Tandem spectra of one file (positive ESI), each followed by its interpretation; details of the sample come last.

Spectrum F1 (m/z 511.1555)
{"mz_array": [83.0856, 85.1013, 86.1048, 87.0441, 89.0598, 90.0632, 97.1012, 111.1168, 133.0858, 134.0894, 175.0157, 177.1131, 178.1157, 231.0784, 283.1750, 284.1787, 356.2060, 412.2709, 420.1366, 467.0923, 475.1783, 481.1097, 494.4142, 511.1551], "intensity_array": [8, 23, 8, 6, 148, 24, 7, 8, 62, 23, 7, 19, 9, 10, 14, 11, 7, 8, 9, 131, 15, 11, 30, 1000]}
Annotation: Precursor loses HCl to 475.1783. Fragments with one fitting formula: 111.1168 C8H15+, 89.0598 C4H9O2+, 85.1013 C6H13+, 83.0856 C6H11+. Commonly read as 89.0598 (polyethylene glycol unit), though other structures fit. Formula: undetermined. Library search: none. RT 11.6 min.

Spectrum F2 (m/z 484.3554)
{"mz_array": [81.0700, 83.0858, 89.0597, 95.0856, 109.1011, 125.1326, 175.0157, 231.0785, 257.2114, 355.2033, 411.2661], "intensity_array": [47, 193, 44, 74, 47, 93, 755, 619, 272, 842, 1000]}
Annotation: Fragments with one fitting formula: 125.1326 C9H17+, 95.0856 C7H11+, 83.0858 C6H11+. Ranked ion formulas (unconfirmed): C27H51NO4P+ (98% of fragment height). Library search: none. RT 11.6 min.

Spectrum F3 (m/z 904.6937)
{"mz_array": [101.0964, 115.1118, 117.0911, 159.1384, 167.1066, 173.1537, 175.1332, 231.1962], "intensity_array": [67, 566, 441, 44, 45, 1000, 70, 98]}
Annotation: Ion formula probably C46H98NO15+. RT 11.7 min.
Peak assignments: 101.0964 C6H13O+; 115.1118 C7H15O+; 117.0911 C6H13O2+; 159.1384 C9H19O2+; 167.1066 C10H15O2+; 173.1537 C10H21O2+; 175.1332 C9H19O3+; 231.1962 C13H27O3+
Chance of each structure for C46H94O15 [M+NH4]+: 0.43 CCCCOCC(C)OCC(C)OCC(C)OCC(C)OCC(C)OCC(C)OCC(C)OCC(C)OCC(C)OCC(C)OCC(C)OCC(C)OCC(C)OCC(C)O; 0.09 CCCCOC(C)COC(C)COC(C)COC(C)COC(C)COC(C)COC(C)COC(C)COC(C)COC(C)COC(C)COC(C)COC(C)COC(C)CO; 0.48 not listed

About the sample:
Source given for the study: environmental samples
Mass spectrometer: Q Exactive
Preparation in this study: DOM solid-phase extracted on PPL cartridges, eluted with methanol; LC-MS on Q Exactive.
Sample metadata: setting: water depth 12 m; extract: PPL solid-phase extraction, methanol; material: seawater dissolved organic matter (PPL extract)
Dataset: DOM - Patagonia Fjord
Keywords: DOM, non-targted metabolomics, Sea water, Patagonia
MassIVE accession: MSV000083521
